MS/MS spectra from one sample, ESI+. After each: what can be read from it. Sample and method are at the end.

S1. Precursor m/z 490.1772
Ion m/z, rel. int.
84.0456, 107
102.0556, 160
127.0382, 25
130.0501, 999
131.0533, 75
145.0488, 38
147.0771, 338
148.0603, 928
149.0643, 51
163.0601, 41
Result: Reads as magnesium adduct ion (MgC17H30N4O11+). Confidence 0.56. It comes off at 0.3 min.

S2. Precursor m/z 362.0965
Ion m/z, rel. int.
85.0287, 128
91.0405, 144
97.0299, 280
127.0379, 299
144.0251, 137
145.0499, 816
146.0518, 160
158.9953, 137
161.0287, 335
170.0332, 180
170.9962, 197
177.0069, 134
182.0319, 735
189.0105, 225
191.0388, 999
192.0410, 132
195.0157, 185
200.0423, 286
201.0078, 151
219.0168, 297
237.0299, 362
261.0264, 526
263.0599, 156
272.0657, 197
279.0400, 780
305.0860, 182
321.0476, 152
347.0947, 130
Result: Small ions: 85.0287 C4H5O2+. No confident formula. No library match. It comes off at 0.4 min.

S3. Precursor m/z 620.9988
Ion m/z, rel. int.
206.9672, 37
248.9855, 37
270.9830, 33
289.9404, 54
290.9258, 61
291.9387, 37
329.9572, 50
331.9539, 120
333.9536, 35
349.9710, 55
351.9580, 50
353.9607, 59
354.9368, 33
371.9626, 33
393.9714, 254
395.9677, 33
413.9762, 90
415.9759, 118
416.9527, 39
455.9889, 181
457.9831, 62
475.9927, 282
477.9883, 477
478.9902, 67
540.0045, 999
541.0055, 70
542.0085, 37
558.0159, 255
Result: Likely inorganic or metal-containing ion. Confidence 0.80. It comes off at 3.1 min.

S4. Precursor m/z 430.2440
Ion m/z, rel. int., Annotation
98.9720, 49, 
99.0432, 49, 
102.0906, 81, C5H12NO+
115.0419, 145, C8H5N+•
115.0862, 42, 
123.1129, 44, 
145.1054, 48, 
159.0647, 379, C7H11O4+
176.0874, 32, 
193.0390, 33, 
208.8852, 39, 
210.1132, 35, 
216.1231, 999, C10H18NO4+
217.1241, 134, 
242.1361, 58, 
249.0814, 36, 
250.0072, 54, 
283.0832, 35, 
293.0045, 55, 
300.8450, 37, 
302.8527, 34, 
312.8718, 31, 
329.9011, 43, 
347.0463, 31, 
355.0292, 33, 
388.8980, 33, 
392.9409, 33, 
400.0398, 36, 
Result: Ion formula probably C21H36NO8+. This scan alone may not settle the call. Confidence 0.80. It comes off at 3.4 min.

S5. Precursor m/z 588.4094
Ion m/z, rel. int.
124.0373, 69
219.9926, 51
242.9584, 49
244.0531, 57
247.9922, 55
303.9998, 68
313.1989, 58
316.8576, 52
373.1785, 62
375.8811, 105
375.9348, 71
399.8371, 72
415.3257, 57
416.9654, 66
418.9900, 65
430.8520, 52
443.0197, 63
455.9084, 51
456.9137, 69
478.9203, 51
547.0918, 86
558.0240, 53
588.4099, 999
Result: Ion formula probably C30H55N5NaO5+. This ion alone may not settle the call. It comes off at 3.5 min.

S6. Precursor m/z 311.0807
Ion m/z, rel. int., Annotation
92.0507, 99, C6H6N+ (piece *c1ccc(N)cc1)
108.0451, 352, C6H6NO+
109.0477, 29, 
110.0612, 21, 
127.0515, 58, C5H7N2O2+
141.0538, 53, 
154.0611, 140, C6H8N3O2+ (piece *Nc1cc(OC)nc(OC)n1)
155.0682, 71, 
156.0116, 278, C6H6NO2S+ (piece *S(=O)(=O)c1ccc(N)cc1)
156.0767, 999, C6H10N3O2+ (piece *Nc1cc(OC)nc(OC)n1)
157.0154, 32, 
157.0487, 24, 
157.0794, 77, 
173.0583, 133, C9H7N3O+•
218.0239, 93, C6H8N3O4S+ (piece *S(=O)(=O)Nc1cc(OC)nc(OC)n1)
230.0803, 74, 
236.0323, 26, 
245.1035, 153, C12H13N4O2+ (H2O2S lost)
246.1051, 20, 
311.0796, 167, precursor
Result: Likely Sulfadimethoxine, COc1cc(NS(=O)(=O)c2ccc(N)cc2)nc(OC)n1 (C12H14N4O4S, [M+H]+). Likely class: Benzene and substituted derivatives. Confidence 0.78. It comes off at 3.9 min.
Chance of each structure for C12H14N4O4S [M+H]+: Sulfadimethoxine, COc1cc(NS(=O)(=O)c2ccc(N)cc2)nc(OC)n1 0.78; sulphamoprine, COc1cc(OC)nc(NS(=O)(=O)c2ccc(N)cc2)n1 0.09; Sulfadoxine, COc1ncnc(NS(=O)(=O)c2ccc(N)cc2)c1OC 0.05; other 0.08

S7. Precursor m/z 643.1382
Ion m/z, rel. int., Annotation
108.0442, 41, C6H6NO+
119.0501, 44, C8H7O+
159.1097, 43, 
161.0131, 49, 
167.0177, 37, 
214.9802, 46, 
269.0046, 47, 
295.9539, 38, 
333.0617, 999, 
334.0638, 175, 
337.1043, 36, 
365.3957, 37, 
382.8555, 66, 
434.5002, 45, 
450.8690, 37, 
451.1776, 54, 
451.4510, 37, 
456.9432, 37, 
478.1004, 37, 
483.6849, 36, 
488.0445, 37, 
533.0574, 47, 
Result: The ion is C24H28N8NaO8S2+. This scan alone may not settle the call. Confidence 0.93. It comes off at 3.9 min.

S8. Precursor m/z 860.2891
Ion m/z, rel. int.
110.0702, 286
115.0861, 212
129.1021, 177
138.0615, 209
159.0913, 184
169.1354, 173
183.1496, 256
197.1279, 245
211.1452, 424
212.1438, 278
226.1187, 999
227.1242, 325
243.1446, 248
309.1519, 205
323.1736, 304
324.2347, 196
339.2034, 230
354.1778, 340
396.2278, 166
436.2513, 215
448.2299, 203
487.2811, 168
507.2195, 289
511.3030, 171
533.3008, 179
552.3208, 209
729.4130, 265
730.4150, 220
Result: Small ions: 159.0913 C10H11N2+, 115.0861 C5H11N2O+. No confident formula. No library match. It comes off at 5.0 min.

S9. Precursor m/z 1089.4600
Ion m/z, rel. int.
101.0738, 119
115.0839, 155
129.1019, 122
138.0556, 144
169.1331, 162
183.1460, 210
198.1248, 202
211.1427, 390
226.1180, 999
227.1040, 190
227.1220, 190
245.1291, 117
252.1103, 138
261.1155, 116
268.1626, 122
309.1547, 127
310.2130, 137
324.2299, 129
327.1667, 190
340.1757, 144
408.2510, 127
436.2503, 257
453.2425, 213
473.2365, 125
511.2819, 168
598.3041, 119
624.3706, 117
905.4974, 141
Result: Small ions: 138.0556 C7H8NO2+. No confident formula. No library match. It comes off at 5.1 min.

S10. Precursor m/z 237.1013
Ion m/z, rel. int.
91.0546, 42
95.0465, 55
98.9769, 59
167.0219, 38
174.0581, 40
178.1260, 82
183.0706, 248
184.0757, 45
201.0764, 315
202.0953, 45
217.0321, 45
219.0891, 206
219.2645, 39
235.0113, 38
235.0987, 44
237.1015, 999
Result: Ion formula probably C15H13N2O+. This scan alone may not settle the call. It comes off at 5.1 min.

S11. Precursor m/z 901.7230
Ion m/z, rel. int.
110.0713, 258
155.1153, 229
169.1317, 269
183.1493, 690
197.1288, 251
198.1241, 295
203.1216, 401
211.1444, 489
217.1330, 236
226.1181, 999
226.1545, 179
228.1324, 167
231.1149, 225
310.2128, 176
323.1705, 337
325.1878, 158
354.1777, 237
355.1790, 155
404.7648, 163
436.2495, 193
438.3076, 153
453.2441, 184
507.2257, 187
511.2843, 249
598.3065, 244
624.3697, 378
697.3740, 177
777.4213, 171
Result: Small ions: 110.0713 C5H8N3+. No confident formula. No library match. It comes off at 5.2 min.

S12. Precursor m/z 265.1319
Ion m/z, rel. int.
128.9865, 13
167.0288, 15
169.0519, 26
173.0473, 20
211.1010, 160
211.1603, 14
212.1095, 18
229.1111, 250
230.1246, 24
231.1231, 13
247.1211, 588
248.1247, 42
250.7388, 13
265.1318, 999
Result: Losses from the precursor: H2O to 247.1211, 2 H2O to 229.1111, 3 H2O to 211.1010. Formula candidates: C10H22N2O4P+, score 0.11. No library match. It comes off at 6.1 min.

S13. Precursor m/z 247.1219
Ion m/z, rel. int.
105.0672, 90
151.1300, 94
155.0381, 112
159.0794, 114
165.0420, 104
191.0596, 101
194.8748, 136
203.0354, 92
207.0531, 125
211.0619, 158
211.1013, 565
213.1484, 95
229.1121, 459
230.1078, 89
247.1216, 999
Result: Losses from the precursor: H2O to 229.1121, 2 H2O to 211.1013, C4H8 to 191.0596. No confident formula. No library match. It comes off at 6.1 min.

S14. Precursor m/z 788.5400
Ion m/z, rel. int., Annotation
104.1144, 28, 
122.0597, 57, C7H8NO+
149.0105, 36, 
152.0728, 51, 
184.0731, 999, C5H15NO4P+
200.0458, 33, 
220.0352, 71, 
221.0412, 35, 
317.0464, 29, 
350.2711, 28, 
366.1601, 27, 
392.0540, 38, 
416.9930, 36, 
473.1912, 52, 
500.0961, 40, 
542.3180, 167, 
543.3271, 51, 
572.3475, 48, 
603.5323, 248, 
603.6038, 27, 
604.5337, 53, 
605.5431, 76, 
615.0363, 28, 
695.2462, 29, 
717.1163, 27, 
768.0176, 35, 
786.0981, 29, 
786.5893, 77, 
Result: Ion C42H79NO10P+, likely [M+H]+ of C42H78NO10P; structure open. This scan alone may not settle the call. Confidence 0.87. It comes off at 6.4 min.

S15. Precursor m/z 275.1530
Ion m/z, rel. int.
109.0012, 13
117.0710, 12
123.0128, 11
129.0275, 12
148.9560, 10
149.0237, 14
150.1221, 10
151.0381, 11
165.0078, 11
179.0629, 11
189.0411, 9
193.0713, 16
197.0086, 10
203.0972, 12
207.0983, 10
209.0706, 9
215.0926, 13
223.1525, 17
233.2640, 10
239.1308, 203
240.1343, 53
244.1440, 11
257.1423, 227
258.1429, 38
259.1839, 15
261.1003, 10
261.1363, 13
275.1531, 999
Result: Losses from the precursor: H2O to 257.1423. Small ions: 117.0710 C9H9+. No confident formula. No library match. It comes off at 7.0 min.

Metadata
Organism: Homo sapiens
Mass spectrometer: maXis
This injection: material: breast milk; extract: methanol-water (4:1); method: positive ESI, C18 RP-UPLC, maXis Impact, 10 uL injection; clinical group: healthy
